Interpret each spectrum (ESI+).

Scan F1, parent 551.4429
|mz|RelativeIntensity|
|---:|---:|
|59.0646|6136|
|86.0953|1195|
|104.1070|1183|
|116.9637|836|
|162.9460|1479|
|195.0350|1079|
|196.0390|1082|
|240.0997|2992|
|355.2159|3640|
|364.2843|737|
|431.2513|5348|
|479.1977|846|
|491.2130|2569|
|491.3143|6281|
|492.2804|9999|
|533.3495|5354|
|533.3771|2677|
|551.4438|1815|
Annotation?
Small ions: 104.1070 C5H14NO+, 86.0953 C5H12N+. No formula scored well. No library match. RT = 1.2 min

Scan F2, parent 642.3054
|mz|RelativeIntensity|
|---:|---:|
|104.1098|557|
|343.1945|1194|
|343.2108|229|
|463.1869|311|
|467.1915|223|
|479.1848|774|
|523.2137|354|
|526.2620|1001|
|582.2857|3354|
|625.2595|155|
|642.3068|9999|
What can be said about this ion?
Tentatively Benzyl butyl phthalate, CCCCOC(=O)c1ccccc1C(=O)OCc1ccccc1 or a related isomer (C19H20O4, [2M+NH4]+). Another ion of the same compound would help confirm this. RT = 1.3 min.
Peak assignments: 343.1945 C24H25NO+•; 343.2108 C18H31O6+; 479.1848 C31H27O5+ (loss of C7H17NO3); 523.2137 C33H31O6+ (loss of C5H13NO2); 526.2620 C33H36NO5+ (loss of C5H8O3); 582.2857 C36H40NO6+ (loss of C2H4O2); 642.3068 C38H44NO8+ precursor

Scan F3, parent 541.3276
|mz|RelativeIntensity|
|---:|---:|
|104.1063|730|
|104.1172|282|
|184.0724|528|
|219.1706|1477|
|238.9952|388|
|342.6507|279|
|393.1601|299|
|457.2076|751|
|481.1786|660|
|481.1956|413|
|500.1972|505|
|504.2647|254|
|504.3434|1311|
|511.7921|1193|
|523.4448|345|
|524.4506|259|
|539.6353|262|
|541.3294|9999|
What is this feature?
Small ions: 104.1172 C4H14N3+, 104.1063 C5H14NO+. Often a marker: 104.1063 (choline); isomers are possible. No formula scored well. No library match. RT = 1.9 min

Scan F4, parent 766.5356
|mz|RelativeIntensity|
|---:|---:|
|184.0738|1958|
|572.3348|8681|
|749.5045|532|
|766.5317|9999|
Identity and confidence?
Tentative composition C39H76NO13+. RT = 1.3 min

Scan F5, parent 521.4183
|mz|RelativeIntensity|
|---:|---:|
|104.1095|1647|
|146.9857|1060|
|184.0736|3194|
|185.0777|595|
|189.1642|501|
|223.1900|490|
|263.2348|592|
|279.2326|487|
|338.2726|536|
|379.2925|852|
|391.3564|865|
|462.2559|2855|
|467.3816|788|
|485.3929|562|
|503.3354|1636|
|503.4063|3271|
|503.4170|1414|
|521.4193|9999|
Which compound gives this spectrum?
No formula scored well. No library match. RT = 1.6 min

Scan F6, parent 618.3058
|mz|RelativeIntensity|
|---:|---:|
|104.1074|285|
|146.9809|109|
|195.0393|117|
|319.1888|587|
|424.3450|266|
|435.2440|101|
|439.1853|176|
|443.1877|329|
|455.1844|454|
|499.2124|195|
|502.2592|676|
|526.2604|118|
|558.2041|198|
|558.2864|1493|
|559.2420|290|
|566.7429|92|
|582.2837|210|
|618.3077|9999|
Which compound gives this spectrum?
Precursor loses 2 H2O to 582.2837, C2H4O2 to 558.2864. Small ions: 104.1074 C5H14NO+. Often a marker: 104.1074 (choline); isomers are possible. No formula scored well. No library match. RT = 1.3 min

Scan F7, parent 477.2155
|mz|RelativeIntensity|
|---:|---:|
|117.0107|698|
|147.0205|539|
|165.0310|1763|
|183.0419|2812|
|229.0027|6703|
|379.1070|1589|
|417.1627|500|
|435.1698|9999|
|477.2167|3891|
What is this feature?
Tentative composition C22H39O7P2+. Likely class: Benzene and substituted derivatives. RT = 1.8 min.
Peak assignments: 147.0205 C5H8O3P+; 165.0310 C5H10O4P+; 229.0027 C5H11O6P2+; 379.1070 C15H25O7P2+ (loss of C7H14); 435.1698 C19H33O7P2+ (loss of C3H6); 477.2167 C22H39O7P2+ precursor

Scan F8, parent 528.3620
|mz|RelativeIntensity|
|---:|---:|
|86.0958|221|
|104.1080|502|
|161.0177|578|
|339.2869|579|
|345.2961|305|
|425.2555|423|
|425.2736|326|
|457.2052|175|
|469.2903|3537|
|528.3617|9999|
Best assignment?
Precursor loses C3H9N to 469.2903. Small ions: 104.1080 C5H14NO+, 86.0958 C5H12N+. No formula scored well. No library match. RT = 1.8 min

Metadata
Species named by the depositors: Homo sapiens/Rattus norvegicus
Method: QTOF positive mode
Title: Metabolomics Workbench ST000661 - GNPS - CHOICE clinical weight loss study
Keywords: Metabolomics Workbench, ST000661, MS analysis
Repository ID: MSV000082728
